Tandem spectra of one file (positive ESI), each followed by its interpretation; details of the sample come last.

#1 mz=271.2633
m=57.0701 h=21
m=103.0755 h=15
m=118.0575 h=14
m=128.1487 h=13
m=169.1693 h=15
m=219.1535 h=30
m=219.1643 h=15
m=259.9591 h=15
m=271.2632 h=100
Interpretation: Ion C17H35O2+, likely [M+H]+ of C17H34O2; structure open. Retention time: 30.8 min.

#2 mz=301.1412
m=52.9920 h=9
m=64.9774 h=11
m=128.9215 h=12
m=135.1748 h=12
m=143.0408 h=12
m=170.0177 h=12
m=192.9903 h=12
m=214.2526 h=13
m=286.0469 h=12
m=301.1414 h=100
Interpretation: Ion formula C16H22NaO4+; adduct and structure open. This ion alone may not settle the call. Retention time: 31.0 min.

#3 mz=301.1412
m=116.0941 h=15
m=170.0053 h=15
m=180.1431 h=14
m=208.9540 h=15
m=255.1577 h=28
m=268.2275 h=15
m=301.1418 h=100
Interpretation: Ion formula probably C16H22NaO4+. This scan alone may not settle the call. Retention time: 31.8 min.

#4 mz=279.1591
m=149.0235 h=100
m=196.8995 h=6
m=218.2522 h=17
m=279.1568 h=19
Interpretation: Ion C16H23O4+, likely [M+H]+ of C16H22O4; structure open. Likely class: Benzene and substituted derivatives. Retention time: 31.8 min.
Candidates for C16H22O4 [M+H]+, with the chance of each: Dibutyl phthalate, CCCCOC(=O)c1ccccc1C(=O)OCCCC 0.26; Octyl hydrogen phthalate, CCCCCCCCOC(=O)c1ccccc1C(=O)O 0.06; Diisobutyl phthalate, CC(C)COC(=O)c1ccccc1C(=O)OCC(C)C 0.05; not listed 0.63
Fragment ions: 149.0235 C8H5O3+; 279.1568 C16H23O4+ precursor

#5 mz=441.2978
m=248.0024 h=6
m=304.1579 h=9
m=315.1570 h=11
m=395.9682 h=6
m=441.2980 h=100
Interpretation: Ion formula C26H42NaO4+; adduct and structure open. This ion alone may not settle the call. Retention time: 33.0 min.

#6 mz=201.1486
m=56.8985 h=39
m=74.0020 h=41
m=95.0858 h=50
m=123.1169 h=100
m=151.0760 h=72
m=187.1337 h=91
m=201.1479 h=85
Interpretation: Ion formula probably C11H21O3+. Retention time: 33.3 min.
Fragment ions: 95.0858 C7H11+; 123.1169 C9H15+ (loss of C2H6O3); 187.1337 C10H19O3+ (loss of CH2); 201.1479 C11H21O3+ precursor

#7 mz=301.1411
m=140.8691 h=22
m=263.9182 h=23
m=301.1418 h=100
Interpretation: Ion formula C16H22NaO4+; adduct and structure open. This ion alone may not settle the call. Retention time: 33.6 min.

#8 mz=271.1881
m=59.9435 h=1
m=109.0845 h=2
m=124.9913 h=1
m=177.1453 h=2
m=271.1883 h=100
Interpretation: Ion formula C13H28NaO4+; adduct and structure open. This ion alone may not settle the call. Retention time: 33.6 min.

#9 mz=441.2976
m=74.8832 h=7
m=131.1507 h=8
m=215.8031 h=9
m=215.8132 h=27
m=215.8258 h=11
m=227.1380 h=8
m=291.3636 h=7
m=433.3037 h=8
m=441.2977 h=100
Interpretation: Ion formula C26H42NaO4+; adduct and structure open. This ion alone may not settle the call. Retention time: 33.7 min.

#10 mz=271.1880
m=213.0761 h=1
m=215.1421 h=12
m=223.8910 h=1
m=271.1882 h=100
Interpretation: Ion formula C13H28NaO4+; adduct and structure open. This ion alone may not settle the call. Retention time: 34.0 min.

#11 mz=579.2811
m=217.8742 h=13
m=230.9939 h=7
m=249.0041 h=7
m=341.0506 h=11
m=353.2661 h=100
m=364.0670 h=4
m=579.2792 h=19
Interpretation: Likely the lipid SQMG 16:0 (C25H48O11S, [M+Na]+). Retention time: 34.3 min.
Fragment ions: 230.9939 C6H8NaO6S+; 341.0506 C9H18NaO10S+; 353.2661 C19H38NaO4+; 579.2792 C25H48NaO11S+ precursor

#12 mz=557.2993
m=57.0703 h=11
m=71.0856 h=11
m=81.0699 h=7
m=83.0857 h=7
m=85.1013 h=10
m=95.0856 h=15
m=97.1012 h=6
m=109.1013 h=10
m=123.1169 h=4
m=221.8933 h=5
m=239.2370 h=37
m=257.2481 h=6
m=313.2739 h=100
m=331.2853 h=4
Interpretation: Likely the lipid SQMG 16:0 (C25H48O11S, [M+H]+). Retention time: 34.6 min.
Fragment ions: 57.0703 C4H9+; 71.0856 C5H11+; 81.0699 C6H9+; 83.0857 C6H11+; 85.1013 C6H13+; 95.0856 C7H11+; 97.1012 C7H13+; 109.1013 C8H13+; 123.1169 C9H15+; 239.2370 C16H31O+; 257.2481 C16H33O2+; 313.2739 C19H37O3+; 331.2853 C19H39O4+

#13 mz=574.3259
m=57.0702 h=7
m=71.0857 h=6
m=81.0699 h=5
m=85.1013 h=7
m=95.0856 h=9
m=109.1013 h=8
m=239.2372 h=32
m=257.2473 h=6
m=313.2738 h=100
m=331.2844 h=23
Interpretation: Tentatively the lipid SQMG 16:0 (C25H48O11S, [M+NH4]+). Retention time: 34.7 min.
Fragment ions: 57.0702 C4H9+; 71.0857 C5H11+; 81.0699 C6H9+; 85.1013 C6H13+; 95.0856 C7H11+; 109.1013 C8H13+; 239.2372 C16H31O+; 257.2473 C16H33O2+; 313.2738 C19H37O3+; 331.2844 C19H39O4+

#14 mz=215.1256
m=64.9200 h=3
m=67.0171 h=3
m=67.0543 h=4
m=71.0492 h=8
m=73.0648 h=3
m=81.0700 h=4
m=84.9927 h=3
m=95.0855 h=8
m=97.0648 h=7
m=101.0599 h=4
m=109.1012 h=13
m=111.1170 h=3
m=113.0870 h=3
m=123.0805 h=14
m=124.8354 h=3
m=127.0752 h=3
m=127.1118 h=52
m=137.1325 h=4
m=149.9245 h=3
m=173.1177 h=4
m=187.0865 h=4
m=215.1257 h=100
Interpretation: Fragments with one fitting formula: 173.1177 C9H17O3+, 73.0648 C4H9O+. No formula scored well. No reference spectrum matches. Retention time: 34.7 min.

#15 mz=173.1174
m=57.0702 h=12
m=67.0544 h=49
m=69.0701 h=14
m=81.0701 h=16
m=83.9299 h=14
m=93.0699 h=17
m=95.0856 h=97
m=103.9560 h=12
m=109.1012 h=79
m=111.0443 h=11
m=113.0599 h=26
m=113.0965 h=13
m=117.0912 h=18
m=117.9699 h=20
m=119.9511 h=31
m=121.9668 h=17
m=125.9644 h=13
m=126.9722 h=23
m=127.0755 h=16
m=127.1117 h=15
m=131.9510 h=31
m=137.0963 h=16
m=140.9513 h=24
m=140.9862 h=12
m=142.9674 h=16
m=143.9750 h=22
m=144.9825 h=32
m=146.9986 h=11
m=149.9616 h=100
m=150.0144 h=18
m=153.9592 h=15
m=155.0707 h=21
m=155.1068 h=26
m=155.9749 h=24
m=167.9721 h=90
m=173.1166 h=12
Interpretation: Ion formula C9H17O3+; adduct and structure open. This scan alone may not settle the call. Retention time: 34.7 min.

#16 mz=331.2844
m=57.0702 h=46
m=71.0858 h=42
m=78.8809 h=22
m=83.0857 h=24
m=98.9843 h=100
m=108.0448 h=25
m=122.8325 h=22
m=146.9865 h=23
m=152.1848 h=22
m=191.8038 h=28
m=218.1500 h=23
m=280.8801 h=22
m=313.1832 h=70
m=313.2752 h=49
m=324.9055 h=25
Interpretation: Ion formula C19H39O4+; adduct and structure open. Retention time: 34.7 min.

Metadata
Source given for the study: environmental samples
Study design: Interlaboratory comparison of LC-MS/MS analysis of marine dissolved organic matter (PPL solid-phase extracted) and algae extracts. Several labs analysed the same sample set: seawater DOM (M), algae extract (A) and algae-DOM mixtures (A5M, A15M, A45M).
Method: laboratory 24
Extract: PPL solid-phase extraction
Material: algae extract 45% in marine DOM
Title: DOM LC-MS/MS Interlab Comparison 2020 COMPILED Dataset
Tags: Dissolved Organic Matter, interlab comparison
